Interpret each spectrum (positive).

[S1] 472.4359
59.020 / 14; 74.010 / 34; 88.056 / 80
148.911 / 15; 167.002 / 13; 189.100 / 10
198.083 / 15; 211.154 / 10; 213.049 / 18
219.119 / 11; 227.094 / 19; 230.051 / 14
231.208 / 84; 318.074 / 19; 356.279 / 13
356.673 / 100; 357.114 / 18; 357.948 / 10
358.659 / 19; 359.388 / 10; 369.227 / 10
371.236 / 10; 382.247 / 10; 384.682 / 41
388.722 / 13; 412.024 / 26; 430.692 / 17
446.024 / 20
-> Tentative composition C28H58NO4+. Another ion of the same compound would help confirm this. Much of the strong signal is not assigned to this ion. RT = 45.1 min

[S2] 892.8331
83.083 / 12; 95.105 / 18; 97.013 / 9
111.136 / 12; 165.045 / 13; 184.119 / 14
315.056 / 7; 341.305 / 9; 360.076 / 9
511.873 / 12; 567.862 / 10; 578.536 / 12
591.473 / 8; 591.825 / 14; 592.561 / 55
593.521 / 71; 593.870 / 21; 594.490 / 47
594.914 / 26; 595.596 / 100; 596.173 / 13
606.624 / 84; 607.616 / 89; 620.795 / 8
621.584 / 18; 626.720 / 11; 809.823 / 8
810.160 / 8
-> Tentative composition C56H110NO6+. Much of the strong signal is not assigned to this ion. RT = 45.1 min

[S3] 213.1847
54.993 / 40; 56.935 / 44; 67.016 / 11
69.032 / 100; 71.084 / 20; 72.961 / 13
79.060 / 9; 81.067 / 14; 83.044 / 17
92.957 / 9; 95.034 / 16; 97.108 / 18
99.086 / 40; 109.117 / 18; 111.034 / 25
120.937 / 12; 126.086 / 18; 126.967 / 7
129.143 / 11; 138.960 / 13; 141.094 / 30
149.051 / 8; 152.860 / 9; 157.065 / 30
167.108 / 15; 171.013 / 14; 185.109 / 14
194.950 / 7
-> Tentative composition C13H25O2+. Much of the strong signal is not assigned to this ion. RT = 45.1 min

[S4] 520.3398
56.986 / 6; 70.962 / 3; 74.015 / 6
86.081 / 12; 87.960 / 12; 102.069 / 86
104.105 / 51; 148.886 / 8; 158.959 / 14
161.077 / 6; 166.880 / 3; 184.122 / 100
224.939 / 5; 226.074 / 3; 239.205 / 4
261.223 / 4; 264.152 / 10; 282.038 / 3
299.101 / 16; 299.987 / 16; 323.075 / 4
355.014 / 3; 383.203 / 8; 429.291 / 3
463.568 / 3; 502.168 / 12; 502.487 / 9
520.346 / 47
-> Tentative composition C26H51NO7P+. Much of the strong signal is not assigned to this ion. RT = 45.1 min

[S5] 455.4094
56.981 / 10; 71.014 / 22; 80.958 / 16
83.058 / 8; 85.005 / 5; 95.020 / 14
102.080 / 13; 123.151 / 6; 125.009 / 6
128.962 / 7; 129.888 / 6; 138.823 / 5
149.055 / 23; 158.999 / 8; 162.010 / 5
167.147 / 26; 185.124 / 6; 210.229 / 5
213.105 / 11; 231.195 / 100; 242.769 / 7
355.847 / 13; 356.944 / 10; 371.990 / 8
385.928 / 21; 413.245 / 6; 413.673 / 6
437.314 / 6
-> Tentative composition C28H55O4+. RT = 45.1 min

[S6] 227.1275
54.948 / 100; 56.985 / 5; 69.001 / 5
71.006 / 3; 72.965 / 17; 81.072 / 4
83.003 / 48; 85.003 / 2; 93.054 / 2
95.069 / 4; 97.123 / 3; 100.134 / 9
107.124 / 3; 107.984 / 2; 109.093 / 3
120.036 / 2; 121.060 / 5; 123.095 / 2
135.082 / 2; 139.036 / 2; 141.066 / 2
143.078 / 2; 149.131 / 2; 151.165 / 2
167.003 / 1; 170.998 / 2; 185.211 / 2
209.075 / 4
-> Tentative composition C12H19O4+. A better scan would help confirm this. Much of the strong signal is not assigned to this ion. RT = 45.1 min

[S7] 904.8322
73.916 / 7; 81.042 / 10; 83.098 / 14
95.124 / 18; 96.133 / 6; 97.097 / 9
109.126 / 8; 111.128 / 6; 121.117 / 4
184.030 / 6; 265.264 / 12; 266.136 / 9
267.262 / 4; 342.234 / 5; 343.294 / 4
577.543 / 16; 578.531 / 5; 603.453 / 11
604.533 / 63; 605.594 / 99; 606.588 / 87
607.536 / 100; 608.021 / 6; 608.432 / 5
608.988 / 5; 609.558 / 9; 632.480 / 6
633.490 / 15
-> Tentative composition C57H110NO6+. RT = 45.1 min

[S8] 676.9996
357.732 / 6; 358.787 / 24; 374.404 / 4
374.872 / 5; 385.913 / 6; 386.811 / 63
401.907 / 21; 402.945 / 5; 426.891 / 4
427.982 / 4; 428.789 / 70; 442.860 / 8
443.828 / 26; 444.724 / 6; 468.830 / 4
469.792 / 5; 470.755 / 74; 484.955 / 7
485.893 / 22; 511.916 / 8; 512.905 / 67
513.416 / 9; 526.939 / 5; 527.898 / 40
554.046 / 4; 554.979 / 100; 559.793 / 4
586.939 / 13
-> Reads as inorganic or metal-containing ion. Confidence 0.65. RT = 45.1 min

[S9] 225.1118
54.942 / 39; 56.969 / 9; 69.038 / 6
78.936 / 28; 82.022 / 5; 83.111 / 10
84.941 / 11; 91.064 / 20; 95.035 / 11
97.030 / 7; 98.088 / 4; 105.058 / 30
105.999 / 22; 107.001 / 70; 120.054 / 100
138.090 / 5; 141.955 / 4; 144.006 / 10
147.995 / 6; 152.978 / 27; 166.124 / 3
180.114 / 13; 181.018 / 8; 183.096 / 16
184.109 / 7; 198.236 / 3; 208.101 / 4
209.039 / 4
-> The ion is C12H17O4+. A better scan would help confirm this. Much of the strong signal is not assigned to this ion. RT = 45.1 min

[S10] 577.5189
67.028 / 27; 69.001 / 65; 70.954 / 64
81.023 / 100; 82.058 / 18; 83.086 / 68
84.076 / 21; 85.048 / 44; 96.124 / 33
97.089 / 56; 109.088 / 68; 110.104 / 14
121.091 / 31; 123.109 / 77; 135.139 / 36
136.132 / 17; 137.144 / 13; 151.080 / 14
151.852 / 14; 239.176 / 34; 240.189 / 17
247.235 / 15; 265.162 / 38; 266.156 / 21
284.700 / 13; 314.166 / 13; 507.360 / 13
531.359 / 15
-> Tentative composition C37H69O4+. A better scan would help confirm this. Much of the strong signal is not assigned to this ion. RT = 45.1 min

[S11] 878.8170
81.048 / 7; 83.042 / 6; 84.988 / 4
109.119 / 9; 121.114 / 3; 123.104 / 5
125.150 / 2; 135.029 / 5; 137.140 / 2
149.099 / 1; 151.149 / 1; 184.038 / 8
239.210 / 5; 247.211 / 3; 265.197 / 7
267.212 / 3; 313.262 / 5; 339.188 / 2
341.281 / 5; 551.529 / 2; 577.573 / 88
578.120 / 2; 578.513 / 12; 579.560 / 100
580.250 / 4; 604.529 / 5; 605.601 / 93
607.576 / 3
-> Tentative composition C55H108NO6+. A better scan would help confirm this. RT = 45.1 min

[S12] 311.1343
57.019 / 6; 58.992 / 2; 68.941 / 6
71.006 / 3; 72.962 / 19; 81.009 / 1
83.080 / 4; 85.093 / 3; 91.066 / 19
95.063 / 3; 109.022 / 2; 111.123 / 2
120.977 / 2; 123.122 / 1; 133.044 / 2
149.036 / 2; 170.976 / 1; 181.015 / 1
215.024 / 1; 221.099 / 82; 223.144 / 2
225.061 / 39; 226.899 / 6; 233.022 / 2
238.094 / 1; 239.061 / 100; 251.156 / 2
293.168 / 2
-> Reads as siloxane background ion. A better scan would help confirm this. Confidence 0.93. RT = 45.1 min

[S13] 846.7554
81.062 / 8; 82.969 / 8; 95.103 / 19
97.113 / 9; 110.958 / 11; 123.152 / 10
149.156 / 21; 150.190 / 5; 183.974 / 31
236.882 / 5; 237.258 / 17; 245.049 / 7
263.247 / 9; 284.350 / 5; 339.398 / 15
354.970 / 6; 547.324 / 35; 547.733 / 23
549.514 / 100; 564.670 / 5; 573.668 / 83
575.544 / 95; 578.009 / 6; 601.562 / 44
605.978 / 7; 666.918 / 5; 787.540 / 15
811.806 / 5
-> Tentative composition C53H100NO6+. RT = 45.1 min

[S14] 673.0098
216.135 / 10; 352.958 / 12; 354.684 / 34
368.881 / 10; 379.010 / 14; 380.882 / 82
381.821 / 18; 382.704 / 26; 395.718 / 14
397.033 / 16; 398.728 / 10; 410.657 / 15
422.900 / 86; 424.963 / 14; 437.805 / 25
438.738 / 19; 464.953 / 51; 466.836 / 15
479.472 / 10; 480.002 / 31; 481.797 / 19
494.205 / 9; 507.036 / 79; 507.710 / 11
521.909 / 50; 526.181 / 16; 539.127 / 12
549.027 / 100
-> Reads as inorganic or metal-containing ion. Confidence 0.65. RT = 45.1 min

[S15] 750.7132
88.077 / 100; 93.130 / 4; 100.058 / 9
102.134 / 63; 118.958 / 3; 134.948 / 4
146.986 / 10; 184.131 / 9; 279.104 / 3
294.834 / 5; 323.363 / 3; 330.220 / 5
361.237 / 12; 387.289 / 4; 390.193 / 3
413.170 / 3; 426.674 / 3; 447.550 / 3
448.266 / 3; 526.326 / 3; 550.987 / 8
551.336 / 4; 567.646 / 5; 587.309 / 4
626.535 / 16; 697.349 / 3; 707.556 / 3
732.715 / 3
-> Tentative composition C51H92NO2+. A better scan would help confirm this. RT = 45.1 min

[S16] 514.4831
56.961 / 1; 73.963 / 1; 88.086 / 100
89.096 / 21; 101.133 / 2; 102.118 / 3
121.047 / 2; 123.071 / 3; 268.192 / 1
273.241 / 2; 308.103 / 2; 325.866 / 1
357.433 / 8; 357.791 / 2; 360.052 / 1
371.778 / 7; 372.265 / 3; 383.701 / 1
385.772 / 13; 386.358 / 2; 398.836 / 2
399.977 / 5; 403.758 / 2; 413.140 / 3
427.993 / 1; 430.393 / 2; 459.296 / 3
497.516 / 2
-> Tentative composition C31H64NO4+. Much of the strong signal is not assigned to this ion. RT = 45.1 min

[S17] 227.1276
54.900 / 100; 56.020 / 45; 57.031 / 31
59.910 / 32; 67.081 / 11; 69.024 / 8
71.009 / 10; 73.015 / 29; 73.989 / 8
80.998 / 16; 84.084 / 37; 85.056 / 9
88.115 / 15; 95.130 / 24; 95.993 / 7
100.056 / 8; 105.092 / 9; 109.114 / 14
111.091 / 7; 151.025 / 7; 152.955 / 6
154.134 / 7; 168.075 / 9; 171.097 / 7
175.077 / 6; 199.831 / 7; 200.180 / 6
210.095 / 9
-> The ion is C12H19O4+. A better scan would help confirm this. Much of the strong signal is not assigned to this ion. RT = 45.1 min

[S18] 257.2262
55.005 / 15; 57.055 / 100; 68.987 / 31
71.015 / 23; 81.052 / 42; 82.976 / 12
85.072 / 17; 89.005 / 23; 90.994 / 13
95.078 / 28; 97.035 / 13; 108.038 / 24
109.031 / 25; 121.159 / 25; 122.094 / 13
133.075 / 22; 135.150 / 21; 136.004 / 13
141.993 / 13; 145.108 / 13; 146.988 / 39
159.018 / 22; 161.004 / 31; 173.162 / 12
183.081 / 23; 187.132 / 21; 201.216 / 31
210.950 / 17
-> Unknown. RT = 45.1 min

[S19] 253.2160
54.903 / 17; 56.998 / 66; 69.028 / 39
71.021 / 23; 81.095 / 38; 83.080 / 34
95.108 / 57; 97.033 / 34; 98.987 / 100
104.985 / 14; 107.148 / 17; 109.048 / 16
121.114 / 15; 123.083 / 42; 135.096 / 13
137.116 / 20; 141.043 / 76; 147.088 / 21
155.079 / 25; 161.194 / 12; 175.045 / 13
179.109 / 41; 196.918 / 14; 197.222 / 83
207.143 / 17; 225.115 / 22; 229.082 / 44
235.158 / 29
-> Unknown. RT = 45.1 min

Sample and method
Organism: Homo sapiens
MS platform: Orbitrap Eclipse
Preparation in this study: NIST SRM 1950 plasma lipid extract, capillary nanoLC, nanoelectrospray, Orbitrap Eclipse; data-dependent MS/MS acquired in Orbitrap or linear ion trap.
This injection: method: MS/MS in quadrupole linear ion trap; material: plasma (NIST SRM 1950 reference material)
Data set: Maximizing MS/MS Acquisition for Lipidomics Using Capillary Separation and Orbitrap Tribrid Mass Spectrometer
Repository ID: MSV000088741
